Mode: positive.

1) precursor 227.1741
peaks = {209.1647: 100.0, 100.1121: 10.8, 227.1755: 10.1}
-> Ion C12H23N2O2+, likely [M+H]+ of C12H22N2O2; structure open. Observed at 18.3 min.
Structure candidates for C12H22N2O2 [M+H]+, most likely first: 1,8-diazacyclotetradecane-2,7-dione, O=C1CCCCC(=O)NCCCCCCN1 0.12 | something else 0.88
Annotated peaks: 100.1121 = C6H14N+ | 209.1647 = C12H21N2O+ | 227.1755 = precursor

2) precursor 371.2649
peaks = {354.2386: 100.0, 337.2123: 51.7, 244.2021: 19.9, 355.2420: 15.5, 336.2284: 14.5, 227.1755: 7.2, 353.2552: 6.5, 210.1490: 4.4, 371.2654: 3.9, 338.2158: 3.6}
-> [M+H]+ of C18H34N4O4; a weak lead is N'-[6-[(6-amino-6-oxohexanoyl)amino]hexyl]hexanediamide, NC(=O)CCCCC(=O)NCCCCCCNC(=O)CCCCC(N)=O or something close to it. Observed at 32.3 min.
Structure candidates for C18H34N4O4 [M+H]+, most likely first: N'-[6-[(6-amino-6-oxohexanoyl)amino]hexyl]hexanediamide, NC(=O)CCCCC(=O)NCCCCCCNC(=O)CCCCC(N)=O 0.22 | something else 0.78
Annotated peaks: 210.1490 = C12H20NO2+ | 227.1755 = C12H23N2O2+ | 244.2021 = C12H26N3O2+ | 336.2284 = C18H30N3O3+ | 353.2552 = C18H33N4O3+ | 354.2386 = C18H32N3O4+ | 371.2654 = precursor

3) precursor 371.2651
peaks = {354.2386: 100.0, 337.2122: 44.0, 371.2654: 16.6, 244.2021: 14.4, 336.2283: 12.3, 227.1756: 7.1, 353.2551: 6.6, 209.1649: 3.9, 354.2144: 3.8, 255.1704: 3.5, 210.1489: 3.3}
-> [M+H]+ of C18H34N4O4; a weak lead is N'-[6-[(6-amino-6-oxohexanoyl)amino]hexyl]hexanediamide, NC(=O)CCCCC(=O)NCCCCCCNC(=O)CCCCC(N)=O or something close to it. Observed at 31.7 min.
Structure candidates for C18H34N4O4 [M+H]+, most likely first: N'-[6-[(6-amino-6-oxohexanoyl)amino]hexyl]hexanediamide, NC(=O)CCCCC(=O)NCCCCCCNC(=O)CCCCC(N)=O 0.22 | something else 0.78
Annotated peaks: 227.1756 = C12H23N2O2+ | 244.2021 = C12H26N3O2+ | 336.2283 = C18H30N3O3+ | 353.2551 = C18H33N4O3+ | 354.2386 = C18H32N3O4+ | 371.2654 = precursor

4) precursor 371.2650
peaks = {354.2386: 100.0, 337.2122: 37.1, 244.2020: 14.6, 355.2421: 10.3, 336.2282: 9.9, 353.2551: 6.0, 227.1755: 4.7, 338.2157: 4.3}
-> [M+H]+ of C18H34N4O4; a weak lead is N'-[6-[(6-amino-6-oxohexanoyl)amino]hexyl]hexanediamide, NC(=O)CCCCC(=O)NCCCCCCNC(=O)CCCCC(N)=O or something close to it. Observed at 33.9 min.
Structure candidates for C18H34N4O4 [M+H]+, most likely first: N'-[6-[(6-amino-6-oxohexanoyl)amino]hexyl]hexanediamide, NC(=O)CCCCC(=O)NCCCCCCNC(=O)CCCCC(N)=O 0.23 | something else 0.77
Annotated peaks: 227.1755 = C12H23N2O2+ | 244.2020 = C12H26N3O2+ | 336.2282 = C18H30N3O3+ | 353.2551 = C18H33N4O3+ | 354.2386 = C18H32N3O4+

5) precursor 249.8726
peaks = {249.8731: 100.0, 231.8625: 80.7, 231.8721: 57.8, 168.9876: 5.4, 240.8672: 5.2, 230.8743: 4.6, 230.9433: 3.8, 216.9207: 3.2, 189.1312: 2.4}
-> Likely inorganic or metal-containing ion. Observed at 6.0 min.

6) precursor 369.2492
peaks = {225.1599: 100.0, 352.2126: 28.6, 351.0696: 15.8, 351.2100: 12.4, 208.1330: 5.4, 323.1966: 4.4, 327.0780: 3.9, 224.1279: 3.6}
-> Tentative composition C18H33N4O4+. Observed at 21.7 min.
Annotated peaks: 208.1330 = C12H18NO2+ | 225.1599 = C12H21N2O2+ | 323.1966 = C17H27N2O4+

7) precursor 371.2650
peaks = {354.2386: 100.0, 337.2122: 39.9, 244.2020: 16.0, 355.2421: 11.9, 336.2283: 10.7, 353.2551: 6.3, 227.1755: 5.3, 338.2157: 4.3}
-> [M+H]+ of C18H34N4O4; a weak lead is N'-[6-[(6-amino-6-oxohexanoyl)amino]hexyl]hexanediamide, NC(=O)CCCCC(=O)NCCCCCCNC(=O)CCCCC(N)=O or something close to it. Observed at 34.5 min.
Structure candidates for C18H34N4O4 [M+H]+, most likely first: N'-[6-[(6-amino-6-oxohexanoyl)amino]hexyl]hexanediamide, NC(=O)CCCCC(=O)NCCCCCCNC(=O)CCCCC(N)=O 0.23 | something else 0.77
Annotated peaks: 227.1755 = C12H23N2O2+ | 244.2020 = C12H26N3O2+ | 336.2283 = C18H30N3O3+ | 353.2551 = C18H33N4O3+ | 354.2386 = C18H32N3O4+

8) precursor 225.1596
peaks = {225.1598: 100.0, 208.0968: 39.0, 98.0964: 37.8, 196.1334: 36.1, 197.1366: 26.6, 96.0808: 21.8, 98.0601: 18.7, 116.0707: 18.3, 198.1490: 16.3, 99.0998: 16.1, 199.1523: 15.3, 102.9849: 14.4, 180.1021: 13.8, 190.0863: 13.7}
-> Ion C12H21N2O2+, likely [M+H]+ of C12H20N2O2; structure open. This scan alone may not settle the call. Observed at 10.3 min.
Annotated peaks: 96.0808 = C6H10N+ | 98.0601 = C5H8NO+ | 98.0964 = C6H12N+ | 116.0707 = C5H10NO2+ | 180.1021 = C10H14NO2+ | 196.1334 = C11H18NO2+ | 198.1490 = C11H20NO2+ | 225.1598 = precursor

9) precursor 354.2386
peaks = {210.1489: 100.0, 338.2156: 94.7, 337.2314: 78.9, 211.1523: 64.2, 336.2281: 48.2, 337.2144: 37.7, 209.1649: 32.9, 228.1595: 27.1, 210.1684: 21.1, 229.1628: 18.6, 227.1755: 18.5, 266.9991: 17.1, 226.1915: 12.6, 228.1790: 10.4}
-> Ion C18H32N3O4+, likely [M+H]+ of C18H31N3O4; structure open. Observed at 32.5 min.

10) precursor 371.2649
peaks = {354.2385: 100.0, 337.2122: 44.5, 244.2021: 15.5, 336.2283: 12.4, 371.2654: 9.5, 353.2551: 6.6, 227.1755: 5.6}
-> [M+H]+ of C18H34N4O4; a weak lead is N'-[6-[(6-amino-6-oxohexanoyl)amino]hexyl]hexanediamide, NC(=O)CCCCC(=O)NCCCCCCNC(=O)CCCCC(N)=O or something close to it. Observed at 32.7 min.
Structure candidates for C18H34N4O4 [M+H]+, most likely first: N'-[6-[(6-amino-6-oxohexanoyl)amino]hexyl]hexanediamide, NC(=O)CCCCC(=O)NCCCCCCNC(=O)CCCCC(N)=O 0.23 | something else 0.77
Annotated peaks: 227.1755 = C12H23N2O2+ | 244.2021 = C12H26N3O2+ | 336.2283 = C18H30N3O3+ | 353.2551 = C18H33N4O3+ | 354.2385 = C18H32N3O4+ | 371.2654 = precursor

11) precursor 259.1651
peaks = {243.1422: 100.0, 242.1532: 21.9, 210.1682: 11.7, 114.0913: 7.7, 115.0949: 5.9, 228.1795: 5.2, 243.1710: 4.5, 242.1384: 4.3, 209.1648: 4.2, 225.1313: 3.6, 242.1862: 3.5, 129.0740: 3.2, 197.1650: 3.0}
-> The ion is C12H23N2O4+. This scan alone may not settle the call. Much of the strong signal is not assigned to this ion. Observed at 31.2 min.

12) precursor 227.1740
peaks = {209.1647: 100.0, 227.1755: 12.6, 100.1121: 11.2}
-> Ion C12H23N2O2+, likely [M+H]+ of C12H22N2O2; structure open. Observed at 18.0 min.
Structure candidates for C12H22N2O2 [M+H]+, most likely first: 1,8-diazacyclotetradecane-2,7-dione, O=C1CCCCC(=O)NCCCCCCN1 0.23 | something else 0.77
Annotated peaks: 100.1121 = C6H14N+ | 209.1647 = C12H21N2O+ | 227.1755 = precursor

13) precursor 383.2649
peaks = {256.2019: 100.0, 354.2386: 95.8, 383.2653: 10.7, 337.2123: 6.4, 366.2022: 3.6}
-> Formula candidates: C19H35N4O4+, score 0.49. Observed at 32.4 min.

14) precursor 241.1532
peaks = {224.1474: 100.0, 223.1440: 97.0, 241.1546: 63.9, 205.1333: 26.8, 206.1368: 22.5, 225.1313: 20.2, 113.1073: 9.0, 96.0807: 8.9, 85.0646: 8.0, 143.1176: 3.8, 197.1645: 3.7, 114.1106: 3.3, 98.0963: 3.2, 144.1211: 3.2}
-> Tentative composition C12H21N2O3+. This scan alone may not settle the call. Observed at 17.6 min.

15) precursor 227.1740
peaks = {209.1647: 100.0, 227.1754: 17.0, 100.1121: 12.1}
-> Ion C12H23N2O2+, likely [M+H]+ of C12H22N2O2; structure open. Observed at 16.6 min.
Structure candidates for C12H22N2O2 [M+H]+, most likely first: 1,8-diazacyclotetradecane-2,7-dione, O=C1CCCCC(=O)NCCCCCCN1 0.12 | something else 0.88
Annotated peaks: 100.1121 = C6H14N+ | 209.1647 = C12H21N2O+ | 227.1754 = precursor

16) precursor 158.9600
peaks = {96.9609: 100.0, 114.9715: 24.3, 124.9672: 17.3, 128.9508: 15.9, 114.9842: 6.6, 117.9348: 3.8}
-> Likely inorganic or metal-containing ion. Observed at 1.1 min.

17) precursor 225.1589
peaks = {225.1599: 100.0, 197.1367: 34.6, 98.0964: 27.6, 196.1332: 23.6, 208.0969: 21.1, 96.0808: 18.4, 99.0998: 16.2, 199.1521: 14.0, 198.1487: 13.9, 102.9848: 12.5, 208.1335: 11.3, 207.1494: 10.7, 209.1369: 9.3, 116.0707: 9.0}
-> Ion C12H21N2O2+, likely [M+H]+ of C12H20N2O2; structure open. This scan alone may not settle the call. Observed at 10.9 min.
Annotated peaks: 96.0808 = C6H10N+ | 98.0964 = C6H12N+ | 116.0707 = C5H10NO2+ | 196.1332 = C11H18NO2+ | 198.1487 = C11H20NO2+ | 207.1494 = C12H19N2O+ | 208.1335 = C12H18NO2+ | 225.1599 = precursor

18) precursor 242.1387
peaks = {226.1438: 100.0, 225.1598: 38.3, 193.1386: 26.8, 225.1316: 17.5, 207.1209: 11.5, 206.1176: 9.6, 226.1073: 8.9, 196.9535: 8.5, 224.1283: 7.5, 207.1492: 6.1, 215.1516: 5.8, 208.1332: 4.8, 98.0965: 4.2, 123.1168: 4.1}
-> Tentative composition C12H20NO4+. Observed at 23.1 min.

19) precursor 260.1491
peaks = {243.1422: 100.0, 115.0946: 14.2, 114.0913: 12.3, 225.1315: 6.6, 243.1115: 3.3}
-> The ion is C12H22NO5+. Another ion of the same compound would help confirm this. Much of the strong signal is not assigned to this ion. Observed at 34.5 min.

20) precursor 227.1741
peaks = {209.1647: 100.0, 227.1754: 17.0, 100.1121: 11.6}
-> Ion C12H23N2O2+, likely [M+H]+ of C12H22N2O2; structure open. Observed at 16.7 min.
Structure candidates for C12H22N2O2 [M+H]+, most likely first: 1,8-diazacyclotetradecane-2,7-dione, O=C1CCCCC(=O)NCCCCCCN1 0.23 | something else 0.77
Annotated peaks: 100.1121 = C6H14N+ | 209.1647 = C12H21N2O+ | 227.1754 = precursor

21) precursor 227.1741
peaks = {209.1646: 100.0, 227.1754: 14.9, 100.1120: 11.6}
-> Ion C12H23N2O2+, likely [M+H]+ of C12H22N2O2; structure open. Observed at 16.9 min.
Structure candidates for C12H22N2O2 [M+H]+, most likely first: 1,8-diazacyclotetradecane-2,7-dione, O=C1CCCCC(=O)NCCCCCCN1 0.23 | something else 0.77
Annotated peaks: 100.1120 = C6H14N+ | 209.1646 = C12H21N2O+ | 227.1754 = precursor

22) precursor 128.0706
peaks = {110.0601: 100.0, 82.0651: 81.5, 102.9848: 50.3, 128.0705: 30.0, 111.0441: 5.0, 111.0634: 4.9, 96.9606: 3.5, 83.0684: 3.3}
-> Tentative composition C6H10NO2+. The call may need more than this one scan. Observed at 7.5 min.
Annotated peaks: 82.0651 = C5H8N+ | 110.0601 = C6H8NO+ | 111.0441 = C6H7O2+ | 128.0705 = precursor

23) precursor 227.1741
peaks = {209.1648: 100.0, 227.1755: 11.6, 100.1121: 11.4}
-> Ion C12H23N2O2+, likely [M+H]+ of C12H22N2O2; structure open. Observed at 17.2 min.
Structure candidates for C12H22N2O2 [M+H]+, most likely first: 1,8-diazacyclotetradecane-2,7-dione, O=C1CCCCC(=O)NCCCCCCN1 0.12 | something else 0.88
Annotated peaks: 100.1121 = C6H14N+ | 209.1648 = C12H21N2O+ | 227.1755 = precursor

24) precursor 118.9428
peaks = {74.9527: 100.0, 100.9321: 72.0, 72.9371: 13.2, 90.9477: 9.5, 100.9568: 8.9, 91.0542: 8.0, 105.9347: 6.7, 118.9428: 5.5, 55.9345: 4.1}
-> Likely inorganic or metal-containing ion. Observed at 4.4 min.

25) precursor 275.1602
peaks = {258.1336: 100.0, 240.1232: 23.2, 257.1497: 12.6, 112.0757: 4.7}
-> Ion C12H23N2O5+, likely [M+H]+ of C12H22N2O5; structure open. Likely class: Carboxylic acids and derivatives. Observed at 10.1 min.
Annotated peaks: 112.0757 = C6H10NO+ | 240.1232 = C12H18NO4+ | 257.1497 = C12H21N2O4+ | 258.1336 = C12H20NO5+

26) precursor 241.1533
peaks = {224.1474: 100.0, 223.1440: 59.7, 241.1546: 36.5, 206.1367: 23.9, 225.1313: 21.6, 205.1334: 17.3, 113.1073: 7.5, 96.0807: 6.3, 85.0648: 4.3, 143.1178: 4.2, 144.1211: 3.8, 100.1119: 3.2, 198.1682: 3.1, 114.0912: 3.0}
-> Tentative composition C12H21N2O3+. This scan alone may not settle the call. Much of the strong signal is not assigned to this ion. Observed at 17.1 min.

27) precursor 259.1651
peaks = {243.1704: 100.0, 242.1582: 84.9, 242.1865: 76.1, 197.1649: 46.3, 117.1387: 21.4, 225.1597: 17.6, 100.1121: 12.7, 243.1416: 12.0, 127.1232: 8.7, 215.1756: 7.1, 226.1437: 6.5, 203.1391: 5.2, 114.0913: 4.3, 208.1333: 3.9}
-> Ion C12H23N2O4+, likely [M+H]+ of C12H22N2O4; structure open. Observed at 19.6 min.

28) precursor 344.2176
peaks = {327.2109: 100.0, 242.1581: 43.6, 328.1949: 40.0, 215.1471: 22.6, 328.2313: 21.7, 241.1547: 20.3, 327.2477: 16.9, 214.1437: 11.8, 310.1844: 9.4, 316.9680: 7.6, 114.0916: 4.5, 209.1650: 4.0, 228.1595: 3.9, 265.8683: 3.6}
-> The ion is C16H30N3O5+. This scan alone may not settle the call. Much of the strong signal is not assigned to this ion. Observed at 30.9 min.

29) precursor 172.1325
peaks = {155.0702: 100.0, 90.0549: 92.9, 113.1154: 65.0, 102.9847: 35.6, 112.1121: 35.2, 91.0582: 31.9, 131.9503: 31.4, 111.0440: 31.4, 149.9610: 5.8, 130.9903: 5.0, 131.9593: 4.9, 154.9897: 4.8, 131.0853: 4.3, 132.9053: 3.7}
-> Tentative composition C9H18NO2+. Much of the strong signal is not assigned to this ion. Observed at 10.1 min.

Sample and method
Source given for the study: environmental samples
MS platform: LTQ Orbitrap Velos Pro
Health: hydraulic fracturing impacted
Material: stream water
Setting: Laurel stream
Treatment: DBNPA biocide
Microcosm type: abiotic
Time: day 0
Title: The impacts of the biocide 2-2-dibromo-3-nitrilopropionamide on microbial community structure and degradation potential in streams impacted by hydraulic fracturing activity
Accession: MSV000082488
